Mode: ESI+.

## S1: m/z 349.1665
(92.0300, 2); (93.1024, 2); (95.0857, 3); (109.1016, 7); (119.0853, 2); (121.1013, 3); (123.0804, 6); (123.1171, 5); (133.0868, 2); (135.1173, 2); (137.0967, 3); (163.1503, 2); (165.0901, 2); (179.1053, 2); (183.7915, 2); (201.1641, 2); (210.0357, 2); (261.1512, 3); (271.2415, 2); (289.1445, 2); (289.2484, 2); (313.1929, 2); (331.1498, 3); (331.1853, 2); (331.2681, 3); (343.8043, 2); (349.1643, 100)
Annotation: Ranked ion formulas (unconfirmed): C20H21N4O2+ (63% of fragment height). The first would be C20H20N4O2 as [M+H]+. If C20H21N4O2+: fragment formulas: 289.1445 C18H17N4+, 137.0967 C9H13O+, 135.1173 C10H15+, 123.1171 C9H15+, 123.0804 C8H11O+, 121.1013 C9H13+, 119.0853 C9H11+, 109.1016 C8H13+, 95.0857 C7H11+. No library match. Retention time: 7.3 min.

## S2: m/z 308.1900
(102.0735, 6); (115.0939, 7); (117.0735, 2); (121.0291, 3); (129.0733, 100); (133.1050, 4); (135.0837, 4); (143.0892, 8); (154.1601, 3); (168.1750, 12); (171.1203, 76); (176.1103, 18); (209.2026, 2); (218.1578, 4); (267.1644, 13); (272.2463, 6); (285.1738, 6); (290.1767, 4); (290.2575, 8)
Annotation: Ranked ion formulas (unconfirmed): C14H30NO4S+ (63% of fragment height). The first would be C14H29NO4S as [M+H]+. If C14H30NO4S+: peaks explained: 218.1578 C11H24NOS+, 176.1103 C8H18NOS+, 171.1203 C10H19S+, 168.1750 C11H22N+, 143.0892 C8H15S+, 129.0733 C7H13S+. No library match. Retention time: 7.3 min.

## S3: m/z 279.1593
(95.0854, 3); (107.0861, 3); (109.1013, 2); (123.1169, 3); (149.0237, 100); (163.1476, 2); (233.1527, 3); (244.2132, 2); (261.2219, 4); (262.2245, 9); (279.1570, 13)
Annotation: Likely formula C16H22O4 ([M+H]+, ion C16H23O4+). Likely class: Benzene and substituted derivatives. A better scan would help confirm this. (p = 0.86). Retention time: 7.4 min.
Chance of each structure for C16H22O4 [M+H]+: Dibutyl phthalate, CCCCOC(=O)c1ccccc1C(=O)OCCCC: 0.28 | Diisobutyl phthalate, CC(C)COC(=O)c1ccccc1C(=O)OCC(C)C: 0.09 | Octyl hydrogen phthalate, CCCCCCCCOC(=O)c1ccccc1C(=O)O: 0.04 | MEHP, CCCCC(CC)COC(=O)c1ccccc1C(=O)O: 0.04 | something else: 0.55
Fragment ions: m/z 149.0237 C8H5O3+ | m/z 279.1570 C16H23O4+ (precursor)

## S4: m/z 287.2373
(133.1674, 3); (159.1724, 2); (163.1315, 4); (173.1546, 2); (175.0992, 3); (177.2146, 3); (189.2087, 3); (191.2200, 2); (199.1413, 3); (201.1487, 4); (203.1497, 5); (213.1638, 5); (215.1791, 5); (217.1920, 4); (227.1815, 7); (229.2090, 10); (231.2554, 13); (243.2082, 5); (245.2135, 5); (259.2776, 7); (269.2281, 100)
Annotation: The ion is C20H31O+. Retention time: 7.3 min.

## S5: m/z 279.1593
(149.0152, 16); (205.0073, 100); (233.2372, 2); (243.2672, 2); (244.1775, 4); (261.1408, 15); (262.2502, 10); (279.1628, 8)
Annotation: The ion is C16H23O4+. A better scan would help confirm this. Much of the strong signal is not assigned to this ion. Retention time: 7.4 min.

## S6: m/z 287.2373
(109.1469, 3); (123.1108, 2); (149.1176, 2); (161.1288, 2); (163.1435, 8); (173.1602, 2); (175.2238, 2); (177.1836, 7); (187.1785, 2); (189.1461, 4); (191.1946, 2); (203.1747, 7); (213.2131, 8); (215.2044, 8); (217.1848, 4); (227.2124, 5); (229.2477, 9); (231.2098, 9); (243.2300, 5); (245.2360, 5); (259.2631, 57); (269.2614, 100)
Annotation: Tentative composition C20H31O+. A better scan would help confirm this. Much of the strong signal is not assigned to this ion. Retention time: 7.5 min.

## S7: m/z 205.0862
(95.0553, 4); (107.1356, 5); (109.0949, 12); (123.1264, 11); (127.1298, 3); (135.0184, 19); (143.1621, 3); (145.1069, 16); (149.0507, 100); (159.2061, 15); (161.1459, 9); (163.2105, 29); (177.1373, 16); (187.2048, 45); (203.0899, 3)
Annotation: Tentative composition C12H13O3+. A better scan would help confirm this. Much of the strong signal is not assigned to this ion. Retention time: 7.3 min.

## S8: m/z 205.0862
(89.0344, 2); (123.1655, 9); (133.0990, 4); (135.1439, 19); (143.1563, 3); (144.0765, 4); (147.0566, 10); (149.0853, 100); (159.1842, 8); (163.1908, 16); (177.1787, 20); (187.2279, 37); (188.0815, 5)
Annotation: Tentative composition C12H13O3+. A better scan would help confirm this. Much of the strong signal is not assigned to this ion. Retention time: 7.1 min.

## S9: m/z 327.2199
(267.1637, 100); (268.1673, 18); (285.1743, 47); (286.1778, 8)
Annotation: Precursor loses C3H6 to 285.1743. Ranked ion formulas (unconfirmed): C18H32ClN2O+ (64% of fragment height). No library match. Retention time: 7.3 min.

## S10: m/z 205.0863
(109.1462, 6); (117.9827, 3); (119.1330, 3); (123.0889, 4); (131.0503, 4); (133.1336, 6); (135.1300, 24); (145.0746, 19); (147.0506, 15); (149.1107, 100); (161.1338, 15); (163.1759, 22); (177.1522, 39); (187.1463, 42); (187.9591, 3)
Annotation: The ion is C12H13O3+. A better scan would help confirm this. Much of the strong signal is not assigned to this ion. Retention time: 7.5 min.

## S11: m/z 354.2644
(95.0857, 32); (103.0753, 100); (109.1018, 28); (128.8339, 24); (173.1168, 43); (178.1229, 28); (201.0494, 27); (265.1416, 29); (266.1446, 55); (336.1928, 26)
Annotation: Tentative composition C20H36NO4+. (p = 0.85). Retention time: 7.2 min.
Fragment ions: m/z 95.0857 C7H11+ | m/z 103.0753 C5H11O2+ | m/z 109.1018 C8H13+ | m/z 173.1168 C9H17O3+ | m/z 178.1229 C11H16NO+

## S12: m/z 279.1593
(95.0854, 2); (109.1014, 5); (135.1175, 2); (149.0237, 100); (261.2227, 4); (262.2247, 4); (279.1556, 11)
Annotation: Tentatively Dibutyl phthalate, CCCCOC(=O)c1ccccc1C(=O)OCCCC or a related isomer (C16H22O4, [M+H]+). Likely class: Benzene and substituted derivatives. (p = 0.51). Retention time: 7.2 min.
Chance of each structure for C16H22O4 [M+H]+: Dibutyl phthalate, CCCCOC(=O)c1ccccc1C(=O)OCCCC: 0.51 | Diisobutyl phthalate, CC(C)COC(=O)c1ccccc1C(=O)OCC(C)C: 0.07 | MEHP, CCCCC(CC)COC(=O)c1ccccc1C(=O)O: 0.05 | something else: 0.37
Fragment ions: m/z 109.1014 C8H13+ | m/z 149.0237 C8H5O3+

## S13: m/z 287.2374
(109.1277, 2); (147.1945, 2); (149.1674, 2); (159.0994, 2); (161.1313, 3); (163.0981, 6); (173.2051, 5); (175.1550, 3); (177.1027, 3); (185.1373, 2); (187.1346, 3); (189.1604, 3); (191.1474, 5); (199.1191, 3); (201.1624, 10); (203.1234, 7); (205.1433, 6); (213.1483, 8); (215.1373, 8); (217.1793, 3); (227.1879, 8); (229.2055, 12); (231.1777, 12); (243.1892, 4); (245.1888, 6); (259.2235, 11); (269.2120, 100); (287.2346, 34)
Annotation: Tentative composition C20H31O+. Another ion of the same compound would help confirm this. Much of the strong signal is not assigned to this ion. Retention time: 7.1 min.

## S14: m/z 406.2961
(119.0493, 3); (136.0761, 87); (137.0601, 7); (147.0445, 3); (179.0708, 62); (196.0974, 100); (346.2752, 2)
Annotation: Likely methyl 3-(4-hydroxyphenyl)-2-(tetradecanoylamino)propanoate, CCCCCCCCCCCCCC(=O)NC(Cc1ccc(O)cc1)C(=O)OC or a close isomer (C24H39NO4, [M+H]+). Likely class: Carboxylic acids and derivatives. (p = 0.72). Retention time: 7.5 min.
Chance of each structure for C24H39NO4 [M+H]+: methyl 3-(4-hydroxyphenyl)-2-(tetradecanoylamino)propanoate, CCCCCCCCCCCCCC(=O)NC(Cc1ccc(O)cc1)C(=O)OC: 0.72 | CCCCCCC(CCCCCC)C(=O)NC(Cc1ccc(O)cc1)C(=O)OC: 0.04 | something else: 0.24
Fragment ions: m/z 136.0761 C8H10NO+ | m/z 137.0601 C8H9O2+ | m/z 179.0708 C10H11O3+ | m/z 196.0974 C10H14NO3+

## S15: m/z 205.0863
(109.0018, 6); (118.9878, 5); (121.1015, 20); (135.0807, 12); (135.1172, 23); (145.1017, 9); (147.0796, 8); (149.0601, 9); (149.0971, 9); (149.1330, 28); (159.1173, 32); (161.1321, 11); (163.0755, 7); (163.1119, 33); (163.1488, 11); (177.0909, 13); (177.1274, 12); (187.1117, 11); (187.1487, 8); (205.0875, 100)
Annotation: Tentative composition C12H13O3+. A better scan would help confirm this. Retention time: 7.5 min.

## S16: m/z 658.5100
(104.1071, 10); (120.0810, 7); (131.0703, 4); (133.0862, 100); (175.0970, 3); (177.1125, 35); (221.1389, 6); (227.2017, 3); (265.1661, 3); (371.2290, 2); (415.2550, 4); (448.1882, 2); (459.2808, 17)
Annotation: Likely formula C33H68O11 ([M+NH4]+, ion C33H72NO11+). (p = 0.86). Retention time: 7.4 min.
Chance of each structure for C33H68O11 [M+NH4]+: CCCCCCCCCCCC(C)OCCOCCOCCOCCOCCOCCOCCOCCOCCOCCO: 0.13 | C13-Alcohol-10-ethoxylate, CCCCCCCCCCCCCOCCOCCOCCOCCOCCOCCOCCOCCOCCOCCO: 0.11 | something else: 0.76
Fragment ions: m/z 133.0862 C6H13O3+ | m/z 177.1125 C8H17O4+ | m/z 221.1389 C10H21O5+ | m/z 459.2808 C20H43O11+

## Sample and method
Instrument: LTQ Velos ETD
This injection: method: lipidomics LC-MS/MS positive mode; run type: pooled QC
Project: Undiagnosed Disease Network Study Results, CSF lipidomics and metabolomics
